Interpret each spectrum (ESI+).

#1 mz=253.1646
87.044 6 C4H7O2+
89.060 89 C4H9O2+
103.039 7 C4H7O3+
103.075 100 C5H11O2+ from *CCOCCOC
133.086 38 C6H13O3+
147.102 18 C7H15O3+ from *CCOCCOCCOC
177.112 5 C8H17O4+ (C3H8O2 lost)
197.117 8
208.127 5
236.120 10
253.165 11 C11H25O6+ precursor
Which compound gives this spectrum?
Likely 2,5,8,11,14-Pentaoxahexadecan-16-ol, COCCOCCOCCOCCOCCO (C11H24O6, [M+H]+). Class: Organooxygen compounds. Estimated probability 0.83. RT 3.0 min.
Candidates for C11H24O6 [M+H]+, with the chance of each: 0.83 2,5,8,11,14-Pentaoxahexadecan-16-ol, COCCOCCOCCOCCOCCO; 0.17 something else

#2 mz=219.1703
82.945 10
87.044 5 C4H7O2+
111.080 7 C7H11O+
113.060 4 C6H9O2+
128.107 11 C7H14NO+ (C3H9NO2 lost)
138.092 7 C8H12NO+ (C2H11NO2 lost)
139.075 34
156.102 100 C8H14NO2+ (C2H9NO lost)
174.113 78 C8H16NO3+ (C2H7N lost)
184.105 9
219.174 21
Best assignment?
Likely formula C10H19NO3 ([M+NH4]+, ion C10H23N2O3+). Estimated probability 0.86. RT 3.1 min.

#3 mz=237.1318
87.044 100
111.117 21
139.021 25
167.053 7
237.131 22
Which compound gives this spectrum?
The ion is C14H21OS+. This scan alone may not settle the call. Much of the strong signal is not assigned to this ion. RT 3.2 min.

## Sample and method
Source given for the study: Ocean Environmental Samples
MS platform: Q Exactive
Study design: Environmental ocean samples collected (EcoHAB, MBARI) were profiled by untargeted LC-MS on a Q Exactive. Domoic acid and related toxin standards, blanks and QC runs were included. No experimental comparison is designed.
Method: Q Exactive
Title: 220420 EcoHABMBARI0421 EnvMetabOrbi
